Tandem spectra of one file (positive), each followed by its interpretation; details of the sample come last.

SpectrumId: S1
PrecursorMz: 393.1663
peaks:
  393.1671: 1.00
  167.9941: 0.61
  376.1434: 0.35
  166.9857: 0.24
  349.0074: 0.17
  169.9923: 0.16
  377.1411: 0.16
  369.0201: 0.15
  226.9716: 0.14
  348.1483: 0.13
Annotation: Tentative formulas, best first: C20H29N2O2S2+ 0.17; C16H29N2O7S+ 0.12. tR 515 s.

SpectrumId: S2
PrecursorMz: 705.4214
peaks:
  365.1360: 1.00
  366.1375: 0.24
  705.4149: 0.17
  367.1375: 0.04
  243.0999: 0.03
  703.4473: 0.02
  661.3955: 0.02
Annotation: Tentative formulas, best first: C39H61O11+ 0.21. tR 583 s.

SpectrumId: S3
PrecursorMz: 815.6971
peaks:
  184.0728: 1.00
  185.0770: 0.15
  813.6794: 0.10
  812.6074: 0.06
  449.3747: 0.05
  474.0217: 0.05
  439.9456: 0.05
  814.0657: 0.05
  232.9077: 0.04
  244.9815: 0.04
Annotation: Likely formula C47H95N2O6P ([M+H]+, ion C47H96N2O6P+). Estimated probability 0.84. tR 782 s.
Peak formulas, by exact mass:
449.3747 C25H54O4P+
184.0728 C5H15NO4P+

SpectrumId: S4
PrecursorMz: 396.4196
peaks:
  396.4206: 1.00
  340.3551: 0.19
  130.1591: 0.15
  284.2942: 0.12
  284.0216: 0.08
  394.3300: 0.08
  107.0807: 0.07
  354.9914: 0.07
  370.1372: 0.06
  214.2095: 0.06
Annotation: Best ion formula, uncertain: C26H54NO+. A better scan would help confirm this. tR 810 s.

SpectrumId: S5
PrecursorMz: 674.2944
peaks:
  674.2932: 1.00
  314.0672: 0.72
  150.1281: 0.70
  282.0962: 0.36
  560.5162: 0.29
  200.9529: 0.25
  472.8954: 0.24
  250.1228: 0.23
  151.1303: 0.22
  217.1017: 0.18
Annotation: Low-mass fragments fit 150.1281 C10H16N+. Tentative formulas, best first: C31H49NO13P+ 0.14. tR 825 s.

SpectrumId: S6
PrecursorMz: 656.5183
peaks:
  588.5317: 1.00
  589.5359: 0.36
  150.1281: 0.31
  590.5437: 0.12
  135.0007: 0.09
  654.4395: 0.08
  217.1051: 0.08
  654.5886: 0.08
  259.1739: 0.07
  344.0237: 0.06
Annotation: Low-mass fragments fit 150.1281 C10H16N+. tR 843 s.

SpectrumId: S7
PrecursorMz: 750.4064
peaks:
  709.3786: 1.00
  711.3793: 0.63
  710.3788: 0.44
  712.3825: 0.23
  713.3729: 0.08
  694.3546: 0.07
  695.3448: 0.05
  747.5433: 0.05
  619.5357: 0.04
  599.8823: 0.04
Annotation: Tentative formulas, best first: C46H56NO8+ 0.11. tR 855 s.

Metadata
Source: Veillonella oral taxon 158
MS platform: maXis
Material: biofilm extract
Study: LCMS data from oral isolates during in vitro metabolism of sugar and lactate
Tags: oral bacteria
